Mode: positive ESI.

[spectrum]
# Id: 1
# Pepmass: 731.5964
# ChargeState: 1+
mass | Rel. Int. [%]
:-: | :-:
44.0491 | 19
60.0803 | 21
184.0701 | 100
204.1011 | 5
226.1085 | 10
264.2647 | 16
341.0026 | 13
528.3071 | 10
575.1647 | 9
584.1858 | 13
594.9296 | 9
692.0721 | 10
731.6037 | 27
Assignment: Best ion formula, uncertain: C41H84N2O6P+. Eluted at 663 s. Energy setting: 20.

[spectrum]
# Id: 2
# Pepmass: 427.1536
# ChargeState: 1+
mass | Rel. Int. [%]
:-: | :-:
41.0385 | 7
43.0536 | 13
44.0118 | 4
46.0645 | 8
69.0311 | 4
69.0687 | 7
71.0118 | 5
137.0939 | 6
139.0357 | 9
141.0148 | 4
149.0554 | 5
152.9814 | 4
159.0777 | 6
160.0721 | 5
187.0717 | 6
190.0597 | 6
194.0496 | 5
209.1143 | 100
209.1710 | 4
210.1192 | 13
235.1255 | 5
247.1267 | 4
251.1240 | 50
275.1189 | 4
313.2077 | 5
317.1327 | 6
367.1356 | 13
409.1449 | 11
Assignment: Best ion formula, uncertain: C20H27O10+. This scan alone may not settle the call. Confidence 0.85. Eluted at 663 s. Energy setting: 20.
Annotated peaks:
m/z 409.1449 C20H25O9+ loss of H2O
m/z 367.1356 C18H23O8+ loss of C2H4O2
m/z 251.1240 C14H19O4+
m/z 209.1143 C12H17O3+
m/z 137.0939 C9H13O+
m/z 71.0118 C3H3O2+
m/z 69.0687 C5H9+
m/z 43.0536 C3H7+
m/z 41.0385 C3H5+

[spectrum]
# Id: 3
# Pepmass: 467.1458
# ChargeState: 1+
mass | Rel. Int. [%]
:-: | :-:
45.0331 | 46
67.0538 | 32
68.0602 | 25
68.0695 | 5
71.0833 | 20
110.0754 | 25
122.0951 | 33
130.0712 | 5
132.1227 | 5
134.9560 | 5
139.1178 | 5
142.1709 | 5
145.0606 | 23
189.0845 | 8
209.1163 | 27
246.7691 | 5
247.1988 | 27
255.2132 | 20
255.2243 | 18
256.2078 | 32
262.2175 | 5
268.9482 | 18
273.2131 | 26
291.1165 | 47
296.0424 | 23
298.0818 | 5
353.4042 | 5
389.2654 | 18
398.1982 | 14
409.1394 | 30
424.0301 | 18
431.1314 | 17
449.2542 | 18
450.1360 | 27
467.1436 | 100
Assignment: Mass differences fit C6H8O6 to 291.1165. Fragments with one fitting formula: 71.0833 C5H11+, 45.0331 C2H5O+. No formula scored well. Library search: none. Eluted at 663 s. Energy setting: 20.

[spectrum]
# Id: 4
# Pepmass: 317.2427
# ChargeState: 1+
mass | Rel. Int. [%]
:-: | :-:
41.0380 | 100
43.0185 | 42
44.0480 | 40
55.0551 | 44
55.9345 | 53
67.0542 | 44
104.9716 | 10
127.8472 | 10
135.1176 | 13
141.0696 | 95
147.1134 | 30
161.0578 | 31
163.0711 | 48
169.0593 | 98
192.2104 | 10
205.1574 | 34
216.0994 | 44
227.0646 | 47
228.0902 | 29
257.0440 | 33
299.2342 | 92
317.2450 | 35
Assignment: The ion is C21H33O2+. This scan alone may not settle the call. Confidence 0.97. Eluted at 663 s. Energy setting: 20.
Annotated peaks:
m/z 317.2450 C21H33O2+ precursor
m/z 299.2342 C21H31O+ loss of H2O
m/z 205.1574 C14H21O+
m/z 161.0578 C10H9O2+
m/z 141.0696 C11H9+
m/z 135.1176 C10H15+
m/z 67.0542 C5H7+
m/z 55.0551 C4H7+
m/z 43.0185 C2H3O+
m/z 41.0380 C3H5+
Structure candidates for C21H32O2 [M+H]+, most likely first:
5beta-pregnan-3,20-dione, CC(=O)C1CCC2C3CCC4CC(=O)CCC4(C)C3CCC12C 0.21
CC=CC12CCC(O)CC1=CCC1C2CCC2(C)C(O)CCC12 0.14
pregnenolone, CC(=O)C1CCC2C3CC=C4CC(O)CCC4(C)C3CCC12C 0.06
3beta-hydroxypregn-4-ene-20-one, CC(=O)C1CCC2C3CCC4=CC(O)CCC4(C)C3CCC12C 0.03
none of these 0.56

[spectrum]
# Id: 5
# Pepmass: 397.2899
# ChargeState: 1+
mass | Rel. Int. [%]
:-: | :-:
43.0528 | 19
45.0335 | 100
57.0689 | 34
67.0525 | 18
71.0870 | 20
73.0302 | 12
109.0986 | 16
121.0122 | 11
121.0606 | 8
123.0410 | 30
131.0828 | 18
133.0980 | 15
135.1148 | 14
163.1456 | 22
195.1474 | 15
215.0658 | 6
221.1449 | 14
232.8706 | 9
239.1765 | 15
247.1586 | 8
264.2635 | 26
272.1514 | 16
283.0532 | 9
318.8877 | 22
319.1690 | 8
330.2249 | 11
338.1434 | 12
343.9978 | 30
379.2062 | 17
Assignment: Fragments with one fitting formula: 71.0870 C5H11+, 57.0689 C4H9+, 45.0335 C2H5O+, 43.0528 C3H7+. No formula scored well. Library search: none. Eluted at 663 s. Energy setting: 20.

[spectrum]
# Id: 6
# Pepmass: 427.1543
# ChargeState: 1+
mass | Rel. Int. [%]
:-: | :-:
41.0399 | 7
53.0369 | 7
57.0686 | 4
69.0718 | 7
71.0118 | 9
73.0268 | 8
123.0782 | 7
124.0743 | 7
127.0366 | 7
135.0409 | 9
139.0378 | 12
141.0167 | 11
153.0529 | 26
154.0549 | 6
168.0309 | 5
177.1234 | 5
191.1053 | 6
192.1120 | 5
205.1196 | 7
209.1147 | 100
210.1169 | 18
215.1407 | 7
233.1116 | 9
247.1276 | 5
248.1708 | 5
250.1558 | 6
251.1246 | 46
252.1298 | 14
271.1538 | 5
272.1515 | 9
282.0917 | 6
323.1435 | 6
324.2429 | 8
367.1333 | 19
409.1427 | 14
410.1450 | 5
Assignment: Best ion formula, uncertain: C20H27O10+. This scan alone may not settle the call. Confidence 0.85. Eluted at 663 s. Energy setting: 20.
Annotated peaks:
m/z 409.1427 C20H25O9+ loss of H2O
m/z 367.1333 C18H23O8+ loss of C2H4O2
m/z 323.1435 C17H23O6+
m/z 271.1538 C14H23O5+
m/z 251.1246 C14H19O4+
m/z 215.1407 C15H19O+
m/z 209.1147 C12H17O3+
m/z 205.1196 C13H17O2+
m/z 191.1053 C12H15O2+
m/z 153.0529 C8H9O3+
m/z 141.0167 C6H5O4+
m/z 139.0378 C7H7O3+
m/z 127.0366 C6H7O3+
m/z 123.0782 C8H11O+
m/z 73.0268 C3H5O2+
m/z 71.0118 C3H3O2+
m/z 57.0686 C4H9+
m/z 53.0369 C4H5+
m/z 41.0399 C3H5+

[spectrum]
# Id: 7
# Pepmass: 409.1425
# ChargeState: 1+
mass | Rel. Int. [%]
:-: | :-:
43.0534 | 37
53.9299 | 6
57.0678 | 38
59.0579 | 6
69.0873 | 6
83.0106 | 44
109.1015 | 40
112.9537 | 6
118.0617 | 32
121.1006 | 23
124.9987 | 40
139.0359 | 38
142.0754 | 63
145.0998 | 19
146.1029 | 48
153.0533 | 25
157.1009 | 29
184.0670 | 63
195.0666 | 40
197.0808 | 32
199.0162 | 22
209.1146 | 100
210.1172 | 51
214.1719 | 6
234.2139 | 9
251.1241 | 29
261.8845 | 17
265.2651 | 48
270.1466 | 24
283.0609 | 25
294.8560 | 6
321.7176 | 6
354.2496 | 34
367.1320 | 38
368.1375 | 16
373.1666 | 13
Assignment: Best ion formula, uncertain: C20H25O9+. This ion alone may not settle the call. Confidence 0.58. Eluted at 663 s. Energy setting: 20.
Annotated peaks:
m/z 251.1241 C14H19O4+
m/z 209.1146 C12H17O3+
m/z 197.0808 C10H13O4+
m/z 157.1009 C12H13+
m/z 153.0533 C8H9O3+
m/z 145.0998 C11H13+
m/z 121.1006 C9H13+
m/z 109.1015 C8H13+
m/z 83.0106 C4H3O2+
m/z 57.0678 C4H9+
m/z 43.0534 C3H7+

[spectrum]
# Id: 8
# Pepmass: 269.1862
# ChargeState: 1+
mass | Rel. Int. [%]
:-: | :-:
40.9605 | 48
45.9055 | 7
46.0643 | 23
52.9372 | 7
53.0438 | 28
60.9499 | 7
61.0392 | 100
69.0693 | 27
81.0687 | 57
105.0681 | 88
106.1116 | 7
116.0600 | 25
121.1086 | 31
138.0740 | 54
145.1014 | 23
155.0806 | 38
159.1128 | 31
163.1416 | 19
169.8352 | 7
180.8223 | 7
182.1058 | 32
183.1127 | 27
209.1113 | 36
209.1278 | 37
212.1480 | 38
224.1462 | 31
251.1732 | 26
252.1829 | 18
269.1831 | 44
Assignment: Best ion formula, uncertain: C19H25O+. This scan alone may not settle the call. Some main peaks are unassigned, so the spectrum may be mixed. Eluted at 663 s. Energy setting: 20.

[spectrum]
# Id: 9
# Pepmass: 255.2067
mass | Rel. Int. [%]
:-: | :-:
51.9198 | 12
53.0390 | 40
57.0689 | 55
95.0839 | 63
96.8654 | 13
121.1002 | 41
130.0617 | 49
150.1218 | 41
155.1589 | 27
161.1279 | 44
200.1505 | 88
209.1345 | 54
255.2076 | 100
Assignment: Fragments with one fitting formula: 57.0689 C4H9+, 53.0390 C4H5+. Candidate ion formulas, none certain: C14H27N2O2+, score 0.18. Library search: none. Eluted at 664 s. Energy setting: 20.

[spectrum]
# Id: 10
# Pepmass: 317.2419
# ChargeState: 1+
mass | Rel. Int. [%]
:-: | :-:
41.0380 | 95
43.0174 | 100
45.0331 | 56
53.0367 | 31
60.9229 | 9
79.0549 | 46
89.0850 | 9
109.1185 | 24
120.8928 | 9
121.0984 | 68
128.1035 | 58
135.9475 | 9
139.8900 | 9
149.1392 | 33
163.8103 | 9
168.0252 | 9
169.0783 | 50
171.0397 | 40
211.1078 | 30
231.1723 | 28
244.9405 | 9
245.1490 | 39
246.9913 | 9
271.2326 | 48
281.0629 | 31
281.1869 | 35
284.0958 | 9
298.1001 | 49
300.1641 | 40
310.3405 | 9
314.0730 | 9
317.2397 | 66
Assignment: Fragments with one fitting formula: 79.0549 C6H7+, 45.0331 C2H5O+, 43.0174 C2H3O+, 41.0380 C3H5+. Candidate ion formulas, none certain: C16H33N2O4+, score 0.37. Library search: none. Eluted at 664 s. Energy setting: 20.

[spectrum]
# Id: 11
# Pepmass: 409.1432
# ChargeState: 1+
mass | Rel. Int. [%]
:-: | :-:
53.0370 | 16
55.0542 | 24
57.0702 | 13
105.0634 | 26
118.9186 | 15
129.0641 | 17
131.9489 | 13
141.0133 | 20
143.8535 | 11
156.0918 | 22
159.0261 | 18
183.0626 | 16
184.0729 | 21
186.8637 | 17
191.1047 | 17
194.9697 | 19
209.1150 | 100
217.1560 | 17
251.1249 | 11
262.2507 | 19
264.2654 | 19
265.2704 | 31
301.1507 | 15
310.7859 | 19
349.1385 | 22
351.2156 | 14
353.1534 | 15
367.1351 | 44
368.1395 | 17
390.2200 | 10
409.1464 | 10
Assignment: Mass differences fit C2H2O to 367.1351. Fragments with one fitting formula: 105.0634 C3H9N2O2+, 57.0702 C4H9+, 55.0542 C4H7+. No formula scored well. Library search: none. Eluted at 664 s. Energy setting: 20.

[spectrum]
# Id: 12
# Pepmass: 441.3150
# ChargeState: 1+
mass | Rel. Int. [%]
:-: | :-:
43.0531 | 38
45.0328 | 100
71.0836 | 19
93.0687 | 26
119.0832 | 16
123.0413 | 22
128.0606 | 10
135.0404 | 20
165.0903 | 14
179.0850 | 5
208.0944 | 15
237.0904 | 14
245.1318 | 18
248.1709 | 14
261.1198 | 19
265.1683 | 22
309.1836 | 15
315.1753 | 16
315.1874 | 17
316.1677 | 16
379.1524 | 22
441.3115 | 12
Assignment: Fragments with one fitting formula: 71.0836 C5H11+, 45.0328 C2H5O+, 43.0531 C3H7+. No formula scored well. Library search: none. Eluted at 664 s. Energy setting: 20.

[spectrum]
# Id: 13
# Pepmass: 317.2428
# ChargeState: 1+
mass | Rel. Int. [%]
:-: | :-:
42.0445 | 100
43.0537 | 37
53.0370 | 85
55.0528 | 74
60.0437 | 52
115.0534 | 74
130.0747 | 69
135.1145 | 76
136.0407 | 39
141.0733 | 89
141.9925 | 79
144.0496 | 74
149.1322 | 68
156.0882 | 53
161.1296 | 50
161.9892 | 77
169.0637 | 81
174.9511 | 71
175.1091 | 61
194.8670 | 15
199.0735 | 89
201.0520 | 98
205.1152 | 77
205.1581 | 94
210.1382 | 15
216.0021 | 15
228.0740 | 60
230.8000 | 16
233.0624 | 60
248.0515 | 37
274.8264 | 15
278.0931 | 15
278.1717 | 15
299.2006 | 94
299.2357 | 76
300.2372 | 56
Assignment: Best ion formula, uncertain: C21H33O2+. This scan alone may not settle the call. Some main peaks are unassigned, so the spectrum may be mixed. Eluted at 664 s. Energy setting: 20.

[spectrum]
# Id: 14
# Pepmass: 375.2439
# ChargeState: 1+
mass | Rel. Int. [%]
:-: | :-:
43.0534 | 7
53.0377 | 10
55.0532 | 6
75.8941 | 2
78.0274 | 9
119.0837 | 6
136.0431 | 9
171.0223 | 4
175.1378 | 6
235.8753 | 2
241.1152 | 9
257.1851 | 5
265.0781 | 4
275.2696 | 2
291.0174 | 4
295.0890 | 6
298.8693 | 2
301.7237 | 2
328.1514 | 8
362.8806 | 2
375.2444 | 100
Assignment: Fragments with one fitting formula: 55.0532 C4H7+, 43.0534 C3H7+. No formula scored well. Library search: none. Eluted at 664 s. Energy setting: 20.

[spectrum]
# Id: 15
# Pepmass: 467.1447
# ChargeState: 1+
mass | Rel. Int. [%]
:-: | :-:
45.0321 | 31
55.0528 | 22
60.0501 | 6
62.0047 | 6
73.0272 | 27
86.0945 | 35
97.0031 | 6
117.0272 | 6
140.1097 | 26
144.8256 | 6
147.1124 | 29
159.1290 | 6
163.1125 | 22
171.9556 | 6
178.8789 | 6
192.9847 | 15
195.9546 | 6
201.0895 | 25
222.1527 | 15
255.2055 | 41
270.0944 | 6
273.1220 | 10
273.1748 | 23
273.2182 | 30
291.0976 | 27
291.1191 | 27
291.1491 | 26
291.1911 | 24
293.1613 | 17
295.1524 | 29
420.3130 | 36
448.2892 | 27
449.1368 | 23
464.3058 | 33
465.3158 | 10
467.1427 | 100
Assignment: Mass differences fit H2O to 449.1368. Fragments with one fitting formula: 86.0945 C5H12N+, 73.0272 C3H5O2+, 55.0528 C4H7+, 45.0321 C2H5O+. Commonly read as 86.0945 (leucine or isoleucine immonium), though other structures fit. No formula scored well. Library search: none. Eluted at 665 s. Energy setting: 20.

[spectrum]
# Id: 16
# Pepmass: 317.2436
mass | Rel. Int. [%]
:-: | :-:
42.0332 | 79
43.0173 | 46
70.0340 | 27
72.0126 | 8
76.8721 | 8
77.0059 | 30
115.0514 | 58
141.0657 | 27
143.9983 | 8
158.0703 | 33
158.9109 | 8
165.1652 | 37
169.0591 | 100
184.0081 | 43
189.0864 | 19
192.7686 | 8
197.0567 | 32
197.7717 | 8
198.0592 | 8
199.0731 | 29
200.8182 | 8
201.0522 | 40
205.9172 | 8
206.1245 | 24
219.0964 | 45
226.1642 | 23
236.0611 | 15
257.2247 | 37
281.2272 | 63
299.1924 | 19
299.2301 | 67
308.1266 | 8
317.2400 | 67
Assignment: Mass differences fit C2H4O2 to 257.2247. Fragments with one fitting formula: 43.0173 C2H3O+, 42.0332 C2H4N+. No formula scored well. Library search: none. Eluted at 665 s. Energy setting: 20.

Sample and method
Organism or sample type: Homo sapiens
MS platform: Bruker TIMS tof MS
Extract: FASP filtrate
Material: urine
Sample metadata: factor: Metabolite peak Area; sample source: Urine; chromatography: Reversed phase; Bruker Intensity Solo 1.8 C18-2 (2.1 × 100 mm 1.8 μm 90 Å)
Dataset: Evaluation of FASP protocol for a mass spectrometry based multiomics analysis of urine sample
